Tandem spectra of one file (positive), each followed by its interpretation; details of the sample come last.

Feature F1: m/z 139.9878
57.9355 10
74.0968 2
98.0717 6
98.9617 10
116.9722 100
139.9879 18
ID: Reads as nickel adduct ion (NiC4H6N2+). Eluted at 15.7 min.

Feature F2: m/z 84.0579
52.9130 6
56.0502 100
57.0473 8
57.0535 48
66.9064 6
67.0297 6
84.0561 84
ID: Likely formula C3H5N3 ([M+H]+, ion C3H6N3+). Eluted at 15.6 min.

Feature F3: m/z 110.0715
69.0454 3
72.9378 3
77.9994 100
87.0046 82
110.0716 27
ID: Composition C5H8N3+; not identified further. A better scan would help confirm this. Much of the strong signal is not assigned to this ion. Eluted at 15.6 min.

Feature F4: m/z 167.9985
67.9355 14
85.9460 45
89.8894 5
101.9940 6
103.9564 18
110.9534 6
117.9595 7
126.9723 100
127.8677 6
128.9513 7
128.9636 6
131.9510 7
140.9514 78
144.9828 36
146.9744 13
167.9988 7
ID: Reads as inorganic or metal-containing ion. Eluted at 15.7 min.

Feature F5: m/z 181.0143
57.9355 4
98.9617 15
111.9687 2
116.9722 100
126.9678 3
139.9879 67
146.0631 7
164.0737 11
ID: Reads as inorganic or metal-containing ion. Eluted at 15.7 min.

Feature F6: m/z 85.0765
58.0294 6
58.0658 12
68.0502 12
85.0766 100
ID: Likely formula C4H8N2 ([M+H]+, ion C4H9N2+). Eluted at 15.7 min.
Fragment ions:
58.0658: C3H8N+ (loss of HCN)
68.0502: C4H6N+ (loss of NH3)
85.0766: C4H9N2+ precursor

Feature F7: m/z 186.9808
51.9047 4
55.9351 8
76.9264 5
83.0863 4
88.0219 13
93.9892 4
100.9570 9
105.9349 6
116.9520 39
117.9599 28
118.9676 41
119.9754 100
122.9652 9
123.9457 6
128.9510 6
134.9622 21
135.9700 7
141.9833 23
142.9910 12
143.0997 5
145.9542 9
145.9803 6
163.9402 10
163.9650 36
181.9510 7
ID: Reads as inorganic or metal-containing ion. Eluted at 15.7 min.

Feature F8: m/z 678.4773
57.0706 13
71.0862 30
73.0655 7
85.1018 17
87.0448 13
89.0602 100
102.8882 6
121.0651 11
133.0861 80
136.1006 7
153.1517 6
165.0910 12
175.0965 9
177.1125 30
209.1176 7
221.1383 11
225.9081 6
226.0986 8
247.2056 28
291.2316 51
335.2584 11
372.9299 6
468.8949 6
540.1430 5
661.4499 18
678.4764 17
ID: Tentatively CC(C)CCCCCCc1ccc(OCCOCCOCCOCCOCCOCCOCCOCCOCCOCCO)cc1 or a related isomer (C35H64O11, [M+NH4]+). Eluted at 15.7 min.
Candidates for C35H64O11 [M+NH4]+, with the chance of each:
CCCCCCCCCc1ccc(OCCOCCOCCOCCOCCOCCOCCOCCOCCOCCO)cc1, p=29%
CCCCCCC(C)(C)c1ccc(OCCOCCOCCOCCOCCOCCOCCOCCOCCOCCO)cc1, p=14%
CC(C)C(C)CC(C)(C)c1ccc(OCCOCCOCCOCCOCCOCCOCCOCCOCCOCCO)cc1, p=6%
CC(C)CCCCCCc1ccc(OCCOCCOCCOCCOCCOCCOCCOCCOCCOCCO)cc1, p=3%
none of these, p=48%
Fragment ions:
57.0706: C4H9+
71.0862: C5H11+
73.0655: C4H9O+
85.1018: C6H13+
87.0448: C4H7O2+
89.0602: C4H9O2+
121.0651: C8H9O+
133.0861: C6H13O3+
165.0910: C10H13O2+
175.0965: C8H15O4+
177.1125: C8H17O4+
209.1176: C12H17O3+
221.1383: C10H21O5+
247.2056: C17H27O+
291.2316: C19H31O2+
335.2584: C21H35O3+
678.4764: C35H68NO11+ precursor

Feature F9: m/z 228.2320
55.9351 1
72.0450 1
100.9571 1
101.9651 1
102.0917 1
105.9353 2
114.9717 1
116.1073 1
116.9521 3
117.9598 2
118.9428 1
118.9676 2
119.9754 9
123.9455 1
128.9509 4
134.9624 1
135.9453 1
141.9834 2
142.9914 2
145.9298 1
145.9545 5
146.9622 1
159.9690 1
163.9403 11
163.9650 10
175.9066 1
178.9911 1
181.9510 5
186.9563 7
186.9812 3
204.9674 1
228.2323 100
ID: Ion formula probably C14H30NO+. This spectrum alone may not be enough to confirm it. Eluted at 15.7 min.

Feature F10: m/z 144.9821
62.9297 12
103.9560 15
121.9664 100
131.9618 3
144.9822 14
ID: Reads as inorganic or metal-containing ion. Eluted at 15.7 min.

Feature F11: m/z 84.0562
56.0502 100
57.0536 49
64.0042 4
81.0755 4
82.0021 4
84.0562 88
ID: Likely formula C3H5N3 ([M+H]+, ion C3H6N3+). Eluted at 15.6 min.

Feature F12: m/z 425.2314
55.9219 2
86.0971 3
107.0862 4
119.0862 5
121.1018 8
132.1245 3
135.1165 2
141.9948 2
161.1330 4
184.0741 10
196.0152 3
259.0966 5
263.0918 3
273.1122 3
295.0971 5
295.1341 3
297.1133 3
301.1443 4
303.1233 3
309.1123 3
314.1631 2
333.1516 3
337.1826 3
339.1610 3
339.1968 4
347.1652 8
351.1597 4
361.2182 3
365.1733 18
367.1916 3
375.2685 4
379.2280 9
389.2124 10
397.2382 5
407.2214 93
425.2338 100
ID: Ion formula probably C26H33O5+. Eluted at 15.6 min.
Fragment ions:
107.0862: C8H11+
119.0862: C9H11+
121.1018: C9H13+
184.0741: C9H12O4+•
259.0966: C15H15O4+
295.0971: C18H15O4+
301.1443: C18H21O4+
339.1968: C22H27O3+ (loss of C4H6O2)
347.1652: C23H23O3+ (loss of C3H10O2)
351.1597: C22H23O4+ (loss of C4H10O)
379.2280: C25H31O3+ (loss of CH2O2)
389.2124: C26H29O3+ (loss of 2 H2O)
397.2382: C25H33O4+ (loss of CO)
407.2214: C26H31O4+ (loss of H2O)
425.2338: C26H33O5+ precursor

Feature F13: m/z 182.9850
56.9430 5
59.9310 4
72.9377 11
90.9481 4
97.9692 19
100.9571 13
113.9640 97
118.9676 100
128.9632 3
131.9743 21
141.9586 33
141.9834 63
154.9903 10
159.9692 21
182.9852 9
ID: Reads as iron adduct ion (FeC5H7N2O2+). Eluted at 15.7 min.

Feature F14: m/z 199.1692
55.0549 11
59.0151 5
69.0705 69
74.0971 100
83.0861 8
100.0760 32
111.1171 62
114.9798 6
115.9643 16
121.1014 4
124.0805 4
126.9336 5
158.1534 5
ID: Likely formula C12H22O2 ([M+H]+, ion C12H23O2+). Eluted at 15.6 min.

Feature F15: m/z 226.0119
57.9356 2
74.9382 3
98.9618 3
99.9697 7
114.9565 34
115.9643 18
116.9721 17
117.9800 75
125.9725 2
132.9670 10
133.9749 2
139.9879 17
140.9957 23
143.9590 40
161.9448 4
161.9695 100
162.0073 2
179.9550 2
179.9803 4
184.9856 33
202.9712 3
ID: Reads as inorganic or metal-containing ion. Eluted at 15.7 min.

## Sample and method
Source: Gossypium
Mass spectrometer: Q Exactive
Preparation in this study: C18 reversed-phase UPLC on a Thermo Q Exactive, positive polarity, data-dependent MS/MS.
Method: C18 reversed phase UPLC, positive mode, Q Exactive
Material: cotton leaves
Data set: Massive Cotton pos gutcontent faeces
